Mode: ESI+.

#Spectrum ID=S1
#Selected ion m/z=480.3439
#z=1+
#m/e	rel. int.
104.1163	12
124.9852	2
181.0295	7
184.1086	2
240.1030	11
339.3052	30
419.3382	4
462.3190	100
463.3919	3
Tentative composition C24H51NO6P+. This scan alone may not settle the call. Much of the strong signal is not assigned to this ion. Elutes at 496 s.

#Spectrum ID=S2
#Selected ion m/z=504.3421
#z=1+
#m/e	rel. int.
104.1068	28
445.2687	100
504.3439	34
Tentatively the lipid LPC O-16:0 (C24H52NO6P, [M+Na]+). Elutes at 504 s.
Assigned peaks: 504.3439 C24H52NNaO6P+ precursor; 445.2687 C21H43NaO6P+ (loss of C3H9N); 104.1068 C5H14NO+

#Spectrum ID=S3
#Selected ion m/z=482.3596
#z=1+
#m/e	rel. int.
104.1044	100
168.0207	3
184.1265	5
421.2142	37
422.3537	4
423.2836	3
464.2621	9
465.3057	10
Composition C24H53NO6P+; not identified further. This scan alone may not settle the call. Much of the strong signal is not assigned to this ion. Elutes at 506 s.

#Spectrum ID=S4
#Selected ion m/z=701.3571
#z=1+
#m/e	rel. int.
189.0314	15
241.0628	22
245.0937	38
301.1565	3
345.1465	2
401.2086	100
Tentative composition C35H59O10P2+. Elutes at 514 s.
Assigned peaks: 401.2086 C20H34O6P+; 245.0937 C11H18O4P+; 241.0628 C11H14O4P+; 189.0314 C7H10O4P+

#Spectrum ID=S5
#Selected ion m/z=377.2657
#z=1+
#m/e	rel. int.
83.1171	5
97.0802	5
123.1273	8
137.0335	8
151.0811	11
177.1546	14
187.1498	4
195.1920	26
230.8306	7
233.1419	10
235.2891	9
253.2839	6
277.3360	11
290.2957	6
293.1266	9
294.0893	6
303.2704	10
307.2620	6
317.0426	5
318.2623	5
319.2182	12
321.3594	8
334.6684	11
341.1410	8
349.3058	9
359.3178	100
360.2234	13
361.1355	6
Tentative composition C21H38NaO4+. Another ion of the same compound would help confirm this. Elutes at 522 s.

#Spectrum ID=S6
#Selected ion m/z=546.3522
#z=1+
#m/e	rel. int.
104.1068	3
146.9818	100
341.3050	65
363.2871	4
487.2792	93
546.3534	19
Probably LPC 18:0, C26H54NO7P, as [M+Na]+. Elutes at 527 s.
Assigned peaks: 546.3534 C26H54NNaO7P+ precursor; 487.2792 C23H45NaO7P+ (loss of C3H9N); 341.3050 C21H41O3+; 146.9818 C2H5NaO4P+

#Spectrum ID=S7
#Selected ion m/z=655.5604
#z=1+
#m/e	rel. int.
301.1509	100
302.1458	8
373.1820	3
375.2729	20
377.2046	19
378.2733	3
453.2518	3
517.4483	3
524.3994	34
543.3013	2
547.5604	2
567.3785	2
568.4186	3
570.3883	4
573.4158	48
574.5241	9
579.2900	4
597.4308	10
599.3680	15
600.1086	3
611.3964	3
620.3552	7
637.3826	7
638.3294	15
Tentative composition C38H75N2O6+. This scan alone may not settle the call. Elutes at 532 s.

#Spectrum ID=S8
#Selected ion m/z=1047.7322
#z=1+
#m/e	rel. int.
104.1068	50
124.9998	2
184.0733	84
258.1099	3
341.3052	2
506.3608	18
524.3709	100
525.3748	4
Composition C52H109N2O14P2+; not identified further. Likely class: Glycerophospholipids. Elutes at 550 s.
Assigned peaks: 184.0733 C5H15NO4P+; 104.1068 C5H14NO+

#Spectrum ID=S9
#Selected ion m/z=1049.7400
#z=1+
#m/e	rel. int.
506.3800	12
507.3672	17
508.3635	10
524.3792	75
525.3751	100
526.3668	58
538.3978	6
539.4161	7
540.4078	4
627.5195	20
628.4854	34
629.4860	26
Composition C52H109N2O14P2+; not identified further. What was isolated is the M+2 isotope of that ion. Elutes at 553 s.

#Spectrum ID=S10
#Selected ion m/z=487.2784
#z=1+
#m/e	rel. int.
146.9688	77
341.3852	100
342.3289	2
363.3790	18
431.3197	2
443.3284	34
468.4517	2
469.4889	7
Tentative composition C23H45NaO7P+. This scan alone may not settle the call. Elutes at 553 s.

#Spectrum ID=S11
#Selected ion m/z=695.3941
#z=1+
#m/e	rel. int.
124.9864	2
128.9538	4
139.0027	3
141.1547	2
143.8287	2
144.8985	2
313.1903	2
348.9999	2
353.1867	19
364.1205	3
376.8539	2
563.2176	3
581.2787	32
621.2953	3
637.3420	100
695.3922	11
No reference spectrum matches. Ranked ion formulas (unconfirmed): C32H59N2O14+ (score 0.11, explains 63%). Elutes at 564 s.

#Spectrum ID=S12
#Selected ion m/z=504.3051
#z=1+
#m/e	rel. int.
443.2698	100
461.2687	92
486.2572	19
Tentative composition C23H48NNaO7P+. This scan alone may not settle the call. Much of the strong signal is not assigned to this ion. Elutes at 568 s.

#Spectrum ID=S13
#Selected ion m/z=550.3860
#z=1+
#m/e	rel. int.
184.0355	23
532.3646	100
Tentative composition C28H57NO7P+. Much of the strong signal is not assigned to this ion. Elutes at 571 s.

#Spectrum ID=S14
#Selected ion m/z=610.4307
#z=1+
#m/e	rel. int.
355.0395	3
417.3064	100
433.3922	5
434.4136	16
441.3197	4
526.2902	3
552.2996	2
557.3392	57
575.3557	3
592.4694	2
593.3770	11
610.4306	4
Tentative composition C34H60NO8+. Likely class: Prenol lipids. This scan alone may not settle the call. Elutes at 576 s.

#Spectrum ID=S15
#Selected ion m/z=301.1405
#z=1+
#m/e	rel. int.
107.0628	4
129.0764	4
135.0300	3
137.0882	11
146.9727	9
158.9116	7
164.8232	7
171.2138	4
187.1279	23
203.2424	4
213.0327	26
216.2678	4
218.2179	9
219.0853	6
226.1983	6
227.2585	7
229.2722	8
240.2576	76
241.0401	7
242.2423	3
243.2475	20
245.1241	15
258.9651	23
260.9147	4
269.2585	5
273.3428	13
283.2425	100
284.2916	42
Composition C16H22NaO4+; not identified further. Another ion of the same compound would help confirm this. Much of the strong signal is not assigned to this ion. Elutes at 577 s.

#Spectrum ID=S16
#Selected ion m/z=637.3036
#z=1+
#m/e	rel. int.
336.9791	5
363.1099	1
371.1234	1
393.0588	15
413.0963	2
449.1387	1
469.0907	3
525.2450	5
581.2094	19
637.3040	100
Tentative composition C33H51O8P2+. This scan alone may not settle the call. Elutes at 580 s.

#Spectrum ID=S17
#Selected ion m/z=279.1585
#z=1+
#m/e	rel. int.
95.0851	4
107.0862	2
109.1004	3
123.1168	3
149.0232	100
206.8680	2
[M+H]+ of C16H22O4; a weak lead is Dibutyl phthalate, CCCCOC(=O)c1ccccc1C(=O)OCCCC or something close to it. Likely class: Benzene and substituted derivatives. Elutes at 583 s.
Possible structures for C16H22O4 [M+H]+ (probability): Dibutyl phthalate, CCCCOC(=O)c1ccccc1C(=O)OCCCC (51%); Diisobutyl phthalate, CC(C)COC(=O)c1ccccc1C(=O)OCC(C)C (7%); MEHP, CCCCC(CC)COC(=O)c1ccccc1C(=O)O (5%); other (37%)
Assigned peaks: 149.0232 C8H5O3+

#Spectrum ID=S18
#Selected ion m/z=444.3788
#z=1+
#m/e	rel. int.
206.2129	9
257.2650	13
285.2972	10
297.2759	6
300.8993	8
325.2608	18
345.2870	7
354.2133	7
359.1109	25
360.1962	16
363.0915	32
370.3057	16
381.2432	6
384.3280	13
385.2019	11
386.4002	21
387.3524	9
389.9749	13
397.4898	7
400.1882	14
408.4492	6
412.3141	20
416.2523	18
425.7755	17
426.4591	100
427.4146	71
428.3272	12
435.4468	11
Likely siloxane background ion. This scan alone may not settle the call. Elutes at 588 s.

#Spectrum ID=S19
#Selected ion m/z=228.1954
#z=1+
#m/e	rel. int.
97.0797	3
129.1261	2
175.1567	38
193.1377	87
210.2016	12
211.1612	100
Tentative composition C13H26NO2+. Much of the strong signal is not assigned to this ion. Elutes at 594 s.

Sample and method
Instrument: LTQ Velos ETD
This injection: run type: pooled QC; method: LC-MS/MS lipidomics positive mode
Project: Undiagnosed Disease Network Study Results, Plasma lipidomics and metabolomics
